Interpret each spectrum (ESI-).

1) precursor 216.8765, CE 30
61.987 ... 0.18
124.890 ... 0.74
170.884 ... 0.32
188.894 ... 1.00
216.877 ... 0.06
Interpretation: Likely inorganic or metal-containing ion. Retention 783 s.

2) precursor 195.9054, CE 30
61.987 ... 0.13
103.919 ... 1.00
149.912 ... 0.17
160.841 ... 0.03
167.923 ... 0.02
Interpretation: Likely inorganic or metal-containing ion. Retention 783 s.

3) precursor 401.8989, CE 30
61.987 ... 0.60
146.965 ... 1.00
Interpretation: Likely salt cluster ion: N5O15Na4-. Retention 783 s.

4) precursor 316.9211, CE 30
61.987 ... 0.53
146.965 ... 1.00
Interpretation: Likely inorganic or metal-containing ion. Retention 784 s.

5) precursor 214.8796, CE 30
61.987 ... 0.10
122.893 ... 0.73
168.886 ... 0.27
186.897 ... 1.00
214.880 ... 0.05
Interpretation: Likely inorganic or metal-containing ion. Retention 784 s.

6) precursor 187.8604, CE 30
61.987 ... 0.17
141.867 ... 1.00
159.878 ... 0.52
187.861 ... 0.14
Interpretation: Likely inorganic or metal-containing ion. Retention 785 s.

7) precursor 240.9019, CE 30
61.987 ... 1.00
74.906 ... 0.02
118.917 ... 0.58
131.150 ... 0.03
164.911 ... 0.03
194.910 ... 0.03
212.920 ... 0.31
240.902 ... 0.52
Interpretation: Likely inorganic or metal-containing ion. Retention 785 s.

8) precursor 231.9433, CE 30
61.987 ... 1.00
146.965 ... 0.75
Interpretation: Likely salt cluster ion: N3O9Na2-. Retention 785 s.

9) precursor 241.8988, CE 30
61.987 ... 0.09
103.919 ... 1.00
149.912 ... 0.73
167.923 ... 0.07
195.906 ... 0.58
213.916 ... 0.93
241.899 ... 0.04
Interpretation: Likely inorganic or metal-containing ion. Retention 786 s.

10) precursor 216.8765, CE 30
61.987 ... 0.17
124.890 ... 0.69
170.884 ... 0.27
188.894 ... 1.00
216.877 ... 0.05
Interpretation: Likely inorganic or metal-containing ion. Retention 786 s.

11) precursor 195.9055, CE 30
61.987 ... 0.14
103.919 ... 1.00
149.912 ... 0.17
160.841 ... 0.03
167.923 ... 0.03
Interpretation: Likely inorganic or metal-containing ion. Retention 786 s.

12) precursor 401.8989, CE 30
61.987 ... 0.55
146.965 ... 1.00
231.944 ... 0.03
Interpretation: Likely salt cluster ion: N5O15Na4-. Retention 787 s.

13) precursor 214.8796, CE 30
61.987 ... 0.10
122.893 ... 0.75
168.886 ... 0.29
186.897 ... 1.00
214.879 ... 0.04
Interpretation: Likely inorganic or metal-containing ion. Retention 788 s.

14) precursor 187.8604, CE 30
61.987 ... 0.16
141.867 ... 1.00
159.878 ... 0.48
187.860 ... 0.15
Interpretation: Likely inorganic or metal-containing ion. Retention 788 s.

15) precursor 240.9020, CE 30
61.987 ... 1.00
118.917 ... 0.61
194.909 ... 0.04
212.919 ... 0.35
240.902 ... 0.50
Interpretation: Likely inorganic or metal-containing ion. Retention 789 s.

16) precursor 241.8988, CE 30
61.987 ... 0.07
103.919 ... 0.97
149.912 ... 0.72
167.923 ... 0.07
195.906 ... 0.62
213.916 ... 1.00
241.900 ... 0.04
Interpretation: Likely inorganic or metal-containing ion. Retention 789 s.

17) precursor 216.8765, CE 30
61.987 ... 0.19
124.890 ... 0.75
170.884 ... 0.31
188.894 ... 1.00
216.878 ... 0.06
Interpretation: Likely inorganic or metal-containing ion. Retention 789 s.

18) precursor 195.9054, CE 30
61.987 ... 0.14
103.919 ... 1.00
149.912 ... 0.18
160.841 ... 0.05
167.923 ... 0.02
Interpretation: Likely inorganic or metal-containing ion. Retention 790 s.

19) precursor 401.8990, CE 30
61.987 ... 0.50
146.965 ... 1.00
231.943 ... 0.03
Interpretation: Likely salt cluster ion: N5O15Na4-. Retention 790 s.

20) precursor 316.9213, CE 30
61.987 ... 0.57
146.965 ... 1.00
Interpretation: Likely inorganic or metal-containing ion. Retention 791 s.

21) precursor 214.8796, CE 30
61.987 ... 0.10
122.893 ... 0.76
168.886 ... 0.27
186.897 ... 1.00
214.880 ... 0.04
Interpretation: Likely inorganic or metal-containing ion. Retention 791 s.

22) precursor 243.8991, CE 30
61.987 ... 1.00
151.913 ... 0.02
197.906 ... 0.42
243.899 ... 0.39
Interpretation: Likely inorganic or metal-containing ion. This scan alone may not settle the call. Retention 792 s.

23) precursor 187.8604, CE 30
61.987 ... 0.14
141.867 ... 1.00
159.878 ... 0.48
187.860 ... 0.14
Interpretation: Likely inorganic or metal-containing ion. Retention 792 s.

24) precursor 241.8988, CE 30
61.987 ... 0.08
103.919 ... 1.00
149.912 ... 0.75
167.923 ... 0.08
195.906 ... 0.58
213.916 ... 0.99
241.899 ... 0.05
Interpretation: Likely inorganic or metal-containing ion. Retention 792 s.

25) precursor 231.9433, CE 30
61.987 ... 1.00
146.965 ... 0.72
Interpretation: Likely inorganic or metal-containing ion. Retention 792 s.

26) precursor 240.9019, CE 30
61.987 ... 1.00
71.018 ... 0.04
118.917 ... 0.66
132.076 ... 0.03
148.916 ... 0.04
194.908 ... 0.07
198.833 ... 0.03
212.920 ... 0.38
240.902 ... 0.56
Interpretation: Likely inorganic or metal-containing ion. Retention 792 s.

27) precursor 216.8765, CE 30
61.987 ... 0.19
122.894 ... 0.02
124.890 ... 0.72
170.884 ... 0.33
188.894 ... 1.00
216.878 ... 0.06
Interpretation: Likely inorganic or metal-containing ion. Retention 793 s.

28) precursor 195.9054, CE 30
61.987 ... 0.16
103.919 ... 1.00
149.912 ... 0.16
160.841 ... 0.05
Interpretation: Likely inorganic or metal-containing ion. Retention 793 s.

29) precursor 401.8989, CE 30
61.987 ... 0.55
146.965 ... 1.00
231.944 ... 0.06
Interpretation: Likely salt cluster ion: N5O15Na4-. Retention 794 s.

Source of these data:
Organism: Arabidopsis thaliana
MS platform: Thermo Q Exactive HF hybrid Orbitrap
Material: plant tissue
Method: HILIC amide, negative mode
Study: Arabidopsis Nit1 knockout metabolomics
